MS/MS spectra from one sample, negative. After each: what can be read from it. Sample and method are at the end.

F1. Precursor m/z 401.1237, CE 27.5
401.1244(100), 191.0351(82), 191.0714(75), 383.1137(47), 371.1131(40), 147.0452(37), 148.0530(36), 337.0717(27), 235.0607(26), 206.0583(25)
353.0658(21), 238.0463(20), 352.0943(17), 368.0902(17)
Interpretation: Tentatively COc1cc(C2Oc3c(OC)cc(C=CC(=O)O)cc3C2CO)cc(OC)c1O (C21H22O8, [M-H]-).
Structure candidates for C21H22O8 [M-H]-, most likely first: COc1cc(C2Oc3c(OC)cc(C=CC(=O)O)cc3C2CO)cc(OC)c1O: 0.63 | none of these: 0.37
Assigned peaks: m/z 147.0452 C9H7O2- | m/z 148.0530 C9H8O2-• | m/z 191.0351 C10H7O4- | m/z 191.0714 C11H11O3- | m/z 206.0583 C11H10O4-• | m/z 235.0607 C12H11O5- | m/z 337.0717 C19H13O6- (loss of C2H8O2) | m/z 352.0943 C20H16O6-• | m/z 353.0658 C19H13O7- (loss of C2H8O) | m/z 368.0902 C20H16O7-• | m/z 371.1131 C20H19O7- (loss of CH2O) | m/z 383.1137 C21H19O7- (loss of H2O) | m/z 401.1244 C21H21O8- (precursor)

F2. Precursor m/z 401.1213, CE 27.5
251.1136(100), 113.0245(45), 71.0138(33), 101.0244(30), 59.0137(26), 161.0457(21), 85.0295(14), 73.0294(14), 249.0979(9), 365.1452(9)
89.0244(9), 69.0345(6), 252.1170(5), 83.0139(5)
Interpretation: Candidate ion formulas, none certain: C14H26O11P- (87% of fragment height); C16H21N2O10- (87% of fragment height). If C14H26O11P-: assigned ions: 251.1136 C10H19O7-, 249.0979 C10H17O7-, 161.0457 C6H9O5-, 113.0245 C5H5O3-, 101.0244 C4H5O3-, 89.0244 C3H5O3-, 85.0295 C4H5O2-, 83.0139 C4H3O2-, 73.0294 C3H5O2-, 71.0138 C3H3O2-, 69.0345 C4H5O-, 59.0137 C2H3O2-. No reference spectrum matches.

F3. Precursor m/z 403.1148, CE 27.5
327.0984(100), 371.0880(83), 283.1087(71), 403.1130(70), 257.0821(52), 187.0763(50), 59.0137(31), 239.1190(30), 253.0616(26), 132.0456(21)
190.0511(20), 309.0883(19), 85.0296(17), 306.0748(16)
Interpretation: Likely formula C19H20N2O8 ([M-H]-, ion C19H19N2O8-).
Assigned peaks: m/z 59.0137 C2H3O2- | m/z 85.0296 C4H5O2- | m/z 132.0456 C8H6NO- | m/z 187.0763 C12H11O2- | m/z 190.0511 C10H8NO3- | m/z 239.1190 C15H15N2O- | m/z 253.0616 C14H9N2O3- | m/z 257.0821 C15H13O4- | m/z 283.1087 C16H15N2O3- | m/z 306.0748 C15H14O7-• | m/z 309.0883 C17H13N2O4- (loss of C2H6O4) | m/z 327.0984 C17H15N2O5- (loss of C2H4O3) | m/z 371.0880 C18H15N2O7- (loss of CH4O) | m/z 403.1130 C19H19N2O8- (precursor)

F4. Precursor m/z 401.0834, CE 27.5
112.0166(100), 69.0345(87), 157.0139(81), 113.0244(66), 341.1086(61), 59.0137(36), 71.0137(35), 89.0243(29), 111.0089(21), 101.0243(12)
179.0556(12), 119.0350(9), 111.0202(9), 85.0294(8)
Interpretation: Candidate ion formulas, none certain: C15H17N2O11- (84% of fragment height). Top candidate: [M-H]- of C15H18N2O11. If C15H17N2O11-: peaks explained: 179.0556 C6H11O6-, 157.0139 C6H5O5-, 119.0350 C4H7O4-, 113.0244 C5H5O3-, 111.0202 C4H3N2O2-, 111.0089 C5H3O3-, 101.0243 C4H5O3-, 89.0243 C3H5O3-, 85.0294 C4H5O2-, 71.0137 C3H3O2-, 69.0345 C4H5O-, 59.0137 C2H3O2-. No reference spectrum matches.

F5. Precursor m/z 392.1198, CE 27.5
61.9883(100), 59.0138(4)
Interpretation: Ion formula probably C15H22NO11-.

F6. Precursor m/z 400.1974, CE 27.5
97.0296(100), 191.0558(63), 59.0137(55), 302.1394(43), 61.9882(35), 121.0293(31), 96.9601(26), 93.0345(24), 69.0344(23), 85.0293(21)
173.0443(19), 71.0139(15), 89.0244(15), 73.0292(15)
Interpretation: Ion formula probably C19H30NO8-.
Assigned peaks: m/z 59.0137 C2H3O2- | m/z 69.0344 C4H5O- | m/z 71.0139 C3H3O2- | m/z 73.0292 C3H5O2- | m/z 85.0293 C4H5O2- | m/z 89.0244 C3H5O3- | m/z 93.0345 C6H5O- | m/z 97.0296 C5H5O2- | m/z 121.0293 C7H5O2- | m/z 191.0558 C7H11O6- | m/z 302.1394 C17H20NO4- (loss of C2H10O4)

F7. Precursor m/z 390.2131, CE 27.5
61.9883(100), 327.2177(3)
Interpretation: Ion formula probably C18H32NO8-.

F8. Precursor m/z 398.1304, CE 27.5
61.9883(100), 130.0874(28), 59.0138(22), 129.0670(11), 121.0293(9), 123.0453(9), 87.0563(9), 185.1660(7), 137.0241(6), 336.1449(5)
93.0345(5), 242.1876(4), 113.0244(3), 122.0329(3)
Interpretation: Small ions: 130.0874 C6H12NO2-, 129.0670 C5H9N2O2-, 123.0453 C7H7O2-, 87.0563 C3H7N2O-, 59.0138 C2H3O2-. No formula scored well. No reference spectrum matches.

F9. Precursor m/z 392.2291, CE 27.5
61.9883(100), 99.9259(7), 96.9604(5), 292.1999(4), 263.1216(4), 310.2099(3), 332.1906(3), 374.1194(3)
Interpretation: Candidate ion formulas, none certain: C18H34NO8- (35% of fragment height). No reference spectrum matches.

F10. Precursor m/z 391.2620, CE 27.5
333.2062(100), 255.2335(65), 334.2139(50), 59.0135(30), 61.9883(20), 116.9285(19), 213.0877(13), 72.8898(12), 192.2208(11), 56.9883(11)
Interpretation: Ion formula probably C21H40ClO4-. Some main peaks are unassigned, so the spectrum may be mixed.

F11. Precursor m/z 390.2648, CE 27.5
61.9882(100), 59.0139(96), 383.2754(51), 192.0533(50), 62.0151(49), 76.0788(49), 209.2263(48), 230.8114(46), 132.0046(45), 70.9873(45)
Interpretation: Ion formula probably C23H36NO4-.

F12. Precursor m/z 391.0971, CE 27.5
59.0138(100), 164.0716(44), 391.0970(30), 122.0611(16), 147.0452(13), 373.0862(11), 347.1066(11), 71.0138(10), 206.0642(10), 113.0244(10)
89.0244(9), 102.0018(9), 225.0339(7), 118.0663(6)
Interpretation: Likely formula C18H20N2O6S ([M-H]-, ion C18H19N2O6S-).
Assigned peaks: m/z 59.0138 C2H3O2- | m/z 71.0138 C3H3O2- | m/z 89.0244 C3H5O3- | m/z 102.0018 C3H4NOS- | m/z 113.0244 C5H5O3- | m/z 118.0663 C8H8N- | m/z 122.0611 C7H8NO- | m/z 147.0452 C9H7O2- | m/z 164.0716 C9H10NO2- | m/z 206.0642 C11H12NOS- | m/z 347.1066 C17H19N2O4S- (loss of CO2) | m/z 373.0862 C18H17N2O5S- (loss of H2O) | m/z 391.0970 C18H19N2O6S- (precursor)

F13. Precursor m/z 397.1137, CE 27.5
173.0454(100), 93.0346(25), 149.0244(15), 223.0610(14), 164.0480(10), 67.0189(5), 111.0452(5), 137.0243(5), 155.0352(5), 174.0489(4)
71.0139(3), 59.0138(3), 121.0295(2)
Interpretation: Tentatively 4-Sinapoylquinic acid, COc1cc(C=CC(=O)OC2C(O)CC(O)(C(=O)O)CC2O)cc(OC)c1O or a related isomer (C18H22O10, [M-H]-). Likely class: Organooxygen compounds.
Structure candidates for C18H22O10 [M-H]-, most likely first: 4-Sinapoylquinic acid, COc1cc(C=CC(=O)OC2C(O)CC(O)(C(=O)O)CC2O)cc(OC)c1O: 0.30 | 3-O-sinapoylquinic acid, COc1cc(C=CC(=O)OC2CC(O)(C(=O)O)CC(O)C2O)cc(OC)c1O: 0.08 | none of these: 0.62
Assigned peaks: m/z 67.0189 C4H3O- | m/z 93.0346 C6H5O- | m/z 111.0452 C6H7O2- | m/z 137.0243 C7H5O3- | m/z 149.0244 C8H5O3- | m/z 155.0352 C7H7O4- | m/z 164.0480 C9H8O3-• | m/z 173.0454 C7H9O5- | m/z 223.0610 C11H11O5-

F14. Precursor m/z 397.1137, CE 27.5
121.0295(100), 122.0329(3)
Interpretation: Likely formula C18H22O10 ([M-H]-, ion C18H21O10-).
Structure candidates for C17H20O8 [M+HCOO]-, most likely first: COC1C(COC(=O)c2ccccc2)OC(OC(C)=O)C1OC(C)=O: 0.10 | none of these: 0.90
Assigned peaks: m/z 121.0295 C7H5O2-

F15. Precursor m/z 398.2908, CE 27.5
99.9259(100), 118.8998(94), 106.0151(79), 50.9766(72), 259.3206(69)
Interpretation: Ion formula probably C22H40NO5-. Some main peaks are unassigned, so the spectrum may be mixed.

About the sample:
Study organism: Stemona japonica
Mass spectrometer: Q Exactive
Title: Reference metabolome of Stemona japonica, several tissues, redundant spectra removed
